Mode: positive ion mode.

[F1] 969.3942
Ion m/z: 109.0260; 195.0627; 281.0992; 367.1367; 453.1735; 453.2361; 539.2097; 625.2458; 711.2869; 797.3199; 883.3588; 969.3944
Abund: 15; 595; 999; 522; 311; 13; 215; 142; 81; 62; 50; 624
annotation: -; C8H12NaO4+; C12H18NaO6+; C16H24NaO8+; -; -; -; -; -; -; -; C44H66NaO22+ (precursor)
Interpretation: Likely formula C44H66O22 ([M+Na]+, ion C44H66NaO22+). Estimated probability 0.89. Observed at 11.4 min.
Candidates for C44H66O22 [M+Na]+, with the chance of each: CC1CC(=O)OC(C)CC(=O)OC(C)CC(=O)OC(C)CC(=O)OC(C)CC(=O)OC(C)CC(=O)OC(C)CC(=O)OC(C)CC(=O)OC(C)CC(=O)OC(C)CC(=O)OC(C)CC(=O)O1 (in silico) 0.20 | other 0.80

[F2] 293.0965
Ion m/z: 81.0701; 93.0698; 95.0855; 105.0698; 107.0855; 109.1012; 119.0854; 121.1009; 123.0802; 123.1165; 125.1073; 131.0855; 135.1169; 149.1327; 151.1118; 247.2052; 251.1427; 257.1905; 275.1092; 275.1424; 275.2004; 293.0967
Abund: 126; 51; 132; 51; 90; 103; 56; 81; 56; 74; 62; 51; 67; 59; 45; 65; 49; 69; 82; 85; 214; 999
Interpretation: By mass alone: 135.1169 C10H15+, 131.0855 C10H11+, 125.1073 C7H13N2+, 123.1165 C9H15+, 121.1009 C9H13+, 119.0854 C9H11+, 109.1012 C8H13+, 107.0855 C8H11+, 105.0698 C8H9+, 95.0855 C7H11+, 93.0698 C7H9+, 81.0701 C6H9+. Observed at 11.7 min.

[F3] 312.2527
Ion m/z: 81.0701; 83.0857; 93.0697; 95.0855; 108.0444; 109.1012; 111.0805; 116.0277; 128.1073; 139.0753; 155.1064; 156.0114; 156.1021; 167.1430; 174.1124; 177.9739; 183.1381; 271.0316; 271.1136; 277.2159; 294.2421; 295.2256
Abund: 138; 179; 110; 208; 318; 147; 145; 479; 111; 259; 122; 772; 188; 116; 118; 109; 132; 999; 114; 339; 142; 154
annotation: C6H9+; C6H11+; C7H9+; C7H11+; -; C8H13+; C7H11O+; -; -; C8H11O2+; C9H15O2+; -; C8H14NO2+; C11H19O+; C8H16NO3+; -; C11H19O2+; -; -; C18H29O2+ (loss of H2O + NH3); C18H32NO2+ (loss of H2O); C18H31O3+ (loss of NH3)
Interpretation: Ion formula probably C18H34NO3+. Estimated probability 0.82. Observed at 11.4 min.

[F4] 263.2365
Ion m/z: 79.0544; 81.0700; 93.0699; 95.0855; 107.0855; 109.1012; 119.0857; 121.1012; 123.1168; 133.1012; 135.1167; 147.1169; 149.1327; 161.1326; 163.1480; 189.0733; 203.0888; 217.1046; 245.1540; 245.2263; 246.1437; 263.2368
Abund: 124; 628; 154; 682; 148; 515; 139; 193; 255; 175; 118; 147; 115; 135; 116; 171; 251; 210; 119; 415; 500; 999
annotation: C6H7+; C6H9+; C7H9+; C7H11+; C8H11+; C8H13+; C9H11+; C9H13+; C9H15+; C10H13+; C10H15+; C11H15+; C11H17+; C12H17+; C12H19+; -; -; -; -; C18H29+ (loss of H2O); -; C18H31O+ (precursor)
Interpretation: Composition C18H31O+; not identified further. Class: Fatty Acyls. Estimated probability 1.00. Observed at 11.6 min.

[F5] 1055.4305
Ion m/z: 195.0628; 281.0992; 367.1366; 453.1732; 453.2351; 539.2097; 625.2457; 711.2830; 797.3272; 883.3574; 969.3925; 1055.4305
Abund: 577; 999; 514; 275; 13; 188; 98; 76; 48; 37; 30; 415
annotation: C8H12NaO4+; C12H18NaO6+; C16H24NaO8+; -; -; -; -; -; -; -; -; C48H72NaO24+ (precursor)
Interpretation: Likely formula C48H72O24 ([M+Na]+, ion C48H72NaO24+). Class: Carboxylic acids and derivatives. Estimated probability 0.76. Observed at 11.5 min.
Candidates for C48H72O24 [M+Na]+, with the chance of each: CC1CC(=O)OC(C)CC(=O)OC(C)CC(=O)OC(C)CC(=O)OC(C)CC(=O)OC(C)CC(=O)OC(C)CC(=O)OC(C)CC(=O)OC(C)CC(=O)OC(C)CC(=O)OC(C)CC(=O)OC(C)CC(=O)O1 (in silico) 0.19 | other 0.81

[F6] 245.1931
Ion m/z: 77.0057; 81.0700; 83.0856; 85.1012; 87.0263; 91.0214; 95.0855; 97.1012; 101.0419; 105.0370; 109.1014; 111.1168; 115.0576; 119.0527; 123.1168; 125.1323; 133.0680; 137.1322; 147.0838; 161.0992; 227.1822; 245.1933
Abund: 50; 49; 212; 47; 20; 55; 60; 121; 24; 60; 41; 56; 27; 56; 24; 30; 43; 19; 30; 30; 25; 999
annotation: C2H5OS+; C6H9+; C6H11+; C6H13+; C4H7S+; C3H7OS+; C7H11+; C7H13+; C5H9S+; C4H9OS+; C8H13+; C8H15+; C6H11S+; C5H11OS+; C9H15+; C9H17+; C6H13OS+; C10H17+; C7H15OS+ (loss of C7H14); C8H17OS+ (loss of C6H12); C14H27S+ (loss of H2O); C14H29OS+ (precursor)
Interpretation: Likely formula C14H28OS ([M+H]+, ion C14H29OS+). Estimated probability 0.89. Observed at 11.6 min.

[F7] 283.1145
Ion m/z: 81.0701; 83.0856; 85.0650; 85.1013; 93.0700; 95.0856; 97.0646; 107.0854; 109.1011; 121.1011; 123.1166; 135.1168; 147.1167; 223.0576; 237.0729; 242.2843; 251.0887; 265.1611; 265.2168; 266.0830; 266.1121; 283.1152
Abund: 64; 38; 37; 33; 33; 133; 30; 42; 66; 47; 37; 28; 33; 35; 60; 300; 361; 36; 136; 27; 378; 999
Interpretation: Mass differences fit CH4O to 251.0887, C2H6O to 237.0729. By mass alone: 123.1166 C9H15+, 121.1011 C9H13+, 109.1011 C8H13+, 107.0854 C8H11+, 95.0856 C7H11+, 93.0700 C7H9+, 85.1013 C6H13+, 85.0650 C5H9O+, 83.0856 C6H11+, 81.0701 C6H9+. Observed at 11.6 min.

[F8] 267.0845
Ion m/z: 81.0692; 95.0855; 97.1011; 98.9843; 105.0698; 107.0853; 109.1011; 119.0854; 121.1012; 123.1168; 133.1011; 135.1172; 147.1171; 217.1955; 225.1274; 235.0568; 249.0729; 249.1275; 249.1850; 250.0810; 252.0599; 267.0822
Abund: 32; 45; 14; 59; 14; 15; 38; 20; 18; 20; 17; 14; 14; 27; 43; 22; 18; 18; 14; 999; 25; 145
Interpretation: Ranked ion formulas (unconfirmed): C17H15OS+, score 0.48; C11H16NaO6+, score 0.10. Observed at 11.5 min.

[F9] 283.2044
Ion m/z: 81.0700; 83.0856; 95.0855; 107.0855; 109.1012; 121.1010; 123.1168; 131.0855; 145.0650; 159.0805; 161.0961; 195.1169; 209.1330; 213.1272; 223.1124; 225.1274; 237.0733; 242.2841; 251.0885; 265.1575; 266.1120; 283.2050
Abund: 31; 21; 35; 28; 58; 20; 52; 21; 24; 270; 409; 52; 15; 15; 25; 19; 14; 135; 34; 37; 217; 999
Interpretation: By mass alone: 131.0855 C10H11+, 123.1168 C9H15+, 109.1012 C8H13+, 107.0855 C8H11+, 95.0855 C7H11+, 83.0856 C6H11+, 81.0700 C6H9+. Observed at 11.5 min.

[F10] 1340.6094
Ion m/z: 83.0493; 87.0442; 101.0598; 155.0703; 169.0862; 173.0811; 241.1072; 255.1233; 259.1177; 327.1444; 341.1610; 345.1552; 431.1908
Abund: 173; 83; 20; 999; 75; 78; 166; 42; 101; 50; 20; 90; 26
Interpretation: By mass alone: 87.0442 C4H7O2+, 83.0493 C5H7O+. Observed at 11.5 min.

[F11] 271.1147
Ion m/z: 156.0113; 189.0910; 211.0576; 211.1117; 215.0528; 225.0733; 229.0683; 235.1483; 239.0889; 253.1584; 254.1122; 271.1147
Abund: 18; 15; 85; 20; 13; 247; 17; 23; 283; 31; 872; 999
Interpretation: Ranked ion formulas (unconfirmed): C17H19OS+, score 0.78. Under C17H19OS+: peaks explained: 239.0889 C16H15S+, 225.0733 C15H13S+, 211.0576 C14H11S+. Mass differences fit CH4O to 239.0889, C2H6O to 225.0733. Observed at 11.5 min.

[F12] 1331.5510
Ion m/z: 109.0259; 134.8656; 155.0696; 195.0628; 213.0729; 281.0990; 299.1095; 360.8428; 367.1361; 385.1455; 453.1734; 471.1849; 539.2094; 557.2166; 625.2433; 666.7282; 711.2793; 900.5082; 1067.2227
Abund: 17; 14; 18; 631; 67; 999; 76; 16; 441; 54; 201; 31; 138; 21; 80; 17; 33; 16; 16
annotation: -; -; -; C8H12NaO4+; C8H14NaO5+; C12H18NaO6+; C12H20NaO7+; -; C16H24NaO8+; -; -; -; -; -; -; -; -; -; -
Interpretation: Likely formula C60H92O31 ([M+Na]+, ion C60H92NaO31+). Estimated probability 0.89. Observed at 11.3 min.
Candidates for C60H92O31 [M+Na]+, with the chance of each: CC(O)CC(=O)OC(C)CC(=O)OC(C)CC(=O)OC(C)CC(=O)OC(C)CC(=O)OC(C)CC(=O)OC(C)CC(=O)OC(C)CC(=O)OC(C)CC(=O)OC(C)CC(=O)OC(C)CC(=O)OC(C)CC(=O)OC(C)CC(=O)OC(C)CC(=O)OC(C)CC(=O)O (in silico) 0.19 | other 0.81

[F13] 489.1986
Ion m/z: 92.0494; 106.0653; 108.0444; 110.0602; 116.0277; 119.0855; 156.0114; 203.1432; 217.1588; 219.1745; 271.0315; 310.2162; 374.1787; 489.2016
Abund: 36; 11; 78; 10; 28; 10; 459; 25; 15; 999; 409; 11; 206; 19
annotation: -; -; C6H6NO+; -; -; -; C6H6NO2S+; -; -; C15H23O+; C9H11N4O2S2+; -; C21H28NO3S+; C24H33N4O3S2+ (precursor)
Interpretation: Likely formula C24H32N4O3S2 ([M+H]+, ion C24H33N4O3S2+). Class: Benzene and substituted derivatives. Estimated probability 0.80. Observed at 11.4 min.

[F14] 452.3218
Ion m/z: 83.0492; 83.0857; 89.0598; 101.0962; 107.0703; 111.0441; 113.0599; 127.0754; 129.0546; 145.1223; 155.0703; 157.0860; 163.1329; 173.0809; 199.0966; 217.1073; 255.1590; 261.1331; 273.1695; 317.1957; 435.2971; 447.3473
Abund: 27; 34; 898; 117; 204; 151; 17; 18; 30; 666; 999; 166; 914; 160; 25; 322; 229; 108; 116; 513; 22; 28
annotation: -; -; C4H9O2+; C6H13O+ (*CCOCCCC); C4H11O3+; C6H7O2+; -; -; -; C8H17O2+ (*CCOCCOCCCC); C8H11O3+; C8H13O3+; C8H19O3+ (*OCCOCCOCCCC); C8H13O4+; -; C10H17O5+; -; -; -; -; -; -
Interpretation: [M+NH4]+ of C22H42O8, probably Bis[2-(2-butoxyethoxy)ethyl] hexandioate, CCCCOCCOCCOC(=O)CCCCC(=O)OCCOCCOCCCC. Estimated probability 0.71. Observed at 11.4 min.
Candidates for C22H42O8 [M+NH4]+, with the chance of each: Bis[2-(2-butoxyethoxy)ethyl] hexandioate, CCCCOCCOCCOC(=O)CCCCC(=O)OCCOCCOCCCC 0.71 | bis[2-(2-butoxyethoxy)ethyl] 2-propylpropanedioate, CCCCOCCOCCOC(=O)C(CCC)C(=O)OCCOCCOCCCC 0.03 | other 0.26

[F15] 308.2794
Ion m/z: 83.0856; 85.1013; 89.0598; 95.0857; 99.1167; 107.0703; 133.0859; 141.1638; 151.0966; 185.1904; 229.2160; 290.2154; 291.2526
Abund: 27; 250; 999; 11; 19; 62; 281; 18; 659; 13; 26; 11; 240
annotation: -; C6H13+; -; -; -; C4H11O3+; -; -; C6H15O4+; -; -; -; C16H35O4+ (loss of NH3)
Interpretation: [M+NH4]+ of C16H34O4; a weak lead is 2-[2-(2-decoxyethoxy)ethoxy]ethanol, CCCCCCCCCCOCCOCCOCCO or something close to it. Class: Organooxygen compounds. Estimated probability 0.56. Observed at 11.7 min.
Candidates for C16H34O4 [M+NH4]+, with the chance of each: 2-[2-(2-decoxyethoxy)ethoxy]ethanol, CCCCCCCCCCOCCOCCOCCO 0.56 | 2-[2-[2-(8-methylnonoxy)ethoxy]ethoxy]ethanol, CC(C)CCCCCCCOCCOCCOCCO 0.11 | other 0.33

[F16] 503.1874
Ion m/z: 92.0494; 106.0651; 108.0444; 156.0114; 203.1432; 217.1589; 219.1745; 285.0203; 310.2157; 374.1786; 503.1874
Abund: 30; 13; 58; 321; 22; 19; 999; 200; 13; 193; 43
annotation: -; -; C6H6NO+; C6H6NO2S+; -; -; C15H23O+; C10H10ClN4O2S+; -; C21H28NO3S+; C25H32ClN4O3S+ (precursor)
Interpretation: Ion formula probably C25H32ClN4O3S+. Class: Benzene and substituted derivatives. Estimated probability 0.66. Observed at 11.6 min.
Candidates for C25H31ClN4O3S [M+H]+, with the chance of each: CC(C)(C)c1cc(CNc2ccc(S(=O)(=O)Nc3ccc(Cl)nn3)cc2)cc(C(C)(C)C)c1O (in silico) 0.14 | other 0.86

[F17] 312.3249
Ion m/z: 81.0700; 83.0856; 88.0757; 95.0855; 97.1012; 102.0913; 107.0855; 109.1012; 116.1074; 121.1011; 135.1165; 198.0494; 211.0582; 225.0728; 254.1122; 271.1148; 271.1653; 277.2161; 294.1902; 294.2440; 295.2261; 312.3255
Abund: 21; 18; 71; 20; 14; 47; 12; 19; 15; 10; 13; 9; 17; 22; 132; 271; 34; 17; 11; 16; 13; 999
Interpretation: By mass alone: 116.1074 C6H14NO+, 109.1012 C8H13+, 97.1012 C7H13+, 95.0855 C7H11+, 88.0757 C4H10NO+, 83.0856 C6H11+, 81.0700 C6H9+. Observed at 11.7 min.

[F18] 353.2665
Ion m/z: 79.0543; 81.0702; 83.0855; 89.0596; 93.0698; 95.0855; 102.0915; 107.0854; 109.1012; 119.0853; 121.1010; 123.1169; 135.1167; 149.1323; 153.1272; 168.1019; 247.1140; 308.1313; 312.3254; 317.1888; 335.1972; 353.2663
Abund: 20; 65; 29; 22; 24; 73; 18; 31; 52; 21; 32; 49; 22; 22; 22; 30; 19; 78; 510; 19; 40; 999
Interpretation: Composition C19H38NaO4+; not identified further. Another ion of the same compound would help confirm this. Observed at 11.6 min.

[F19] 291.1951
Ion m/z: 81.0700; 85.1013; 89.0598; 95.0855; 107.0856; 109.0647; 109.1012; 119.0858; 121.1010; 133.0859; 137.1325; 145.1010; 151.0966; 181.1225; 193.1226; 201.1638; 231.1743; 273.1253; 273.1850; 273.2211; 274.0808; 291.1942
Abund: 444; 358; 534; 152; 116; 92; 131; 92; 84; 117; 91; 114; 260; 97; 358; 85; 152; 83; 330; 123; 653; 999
annotation: C6H9+; C6H13+; -; C7H11+; C8H11+; C7H9O+; C8H13+; C9H11+; C9H13+; -; C10H17+; C11H13+; -; C11H17O2+; C12H17O2+ (loss of C6H10O); C15H21+ (loss of C3H6O3); C16H23O+ (loss of C2H4O2); -; C18H25O2+ (loss of H2O); -; -; C18H27O3+ (precursor)
Interpretation: Likely formula C18H26O3 ([M+H]+, ion C18H27O3+). Estimated probability 0.83. Observed at 11.3 min.

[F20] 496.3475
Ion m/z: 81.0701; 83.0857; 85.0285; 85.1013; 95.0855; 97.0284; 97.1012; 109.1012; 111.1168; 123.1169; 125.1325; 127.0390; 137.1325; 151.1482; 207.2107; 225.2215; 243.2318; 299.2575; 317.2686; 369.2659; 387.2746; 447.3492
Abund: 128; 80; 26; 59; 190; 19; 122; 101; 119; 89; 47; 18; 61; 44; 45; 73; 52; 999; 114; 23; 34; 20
annotation: C6H9+; C6H11+; -; C6H13+; C7H11+; -; C7H13+; C8H13+; C8H15+; C9H15+; C9H17+; -; C10H17+; C11H19+; C15H27+; C15H29O+; C15H31O2+; C18H35O3+; C18H37O4+; -; -; -
Interpretation: Likely the lipid MGMG 15:0 (C24H46O9, [M+NH4]+). Estimated probability 0.81. Observed at 11.7 min.

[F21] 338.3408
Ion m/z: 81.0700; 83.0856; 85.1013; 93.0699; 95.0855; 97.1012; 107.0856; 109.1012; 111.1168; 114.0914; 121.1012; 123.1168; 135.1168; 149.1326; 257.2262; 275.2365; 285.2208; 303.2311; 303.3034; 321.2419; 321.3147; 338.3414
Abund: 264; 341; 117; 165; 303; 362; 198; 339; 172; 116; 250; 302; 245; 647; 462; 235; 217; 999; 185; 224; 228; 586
annotation: C6H9+; C6H11+; C6H13+; C7H9+; C7H11+; C7H13+; C8H11+; C8H13+; C8H15+; C6H12NO+; C9H13+; C9H15+; C10H15+; C11H17+; -; -; -; -; C22H39+ (loss of H2O + NH3); -; C22H41O+ (loss of NH3); C22H44NO+ (precursor)
Interpretation: Likely formula C22H43NO ([M+H]+, ion C22H44NO+). Estimated probability 0.77. Observed at 11.4 min.

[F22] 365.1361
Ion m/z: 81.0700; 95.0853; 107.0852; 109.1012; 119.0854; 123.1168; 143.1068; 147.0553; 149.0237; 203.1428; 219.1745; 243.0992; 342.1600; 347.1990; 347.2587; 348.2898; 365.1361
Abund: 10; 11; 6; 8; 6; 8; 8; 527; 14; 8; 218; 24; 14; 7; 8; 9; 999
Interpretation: Composition C20H22NaO5+; not identified further. Another ion of the same compound would help confirm this. Observed at 11.7 min.
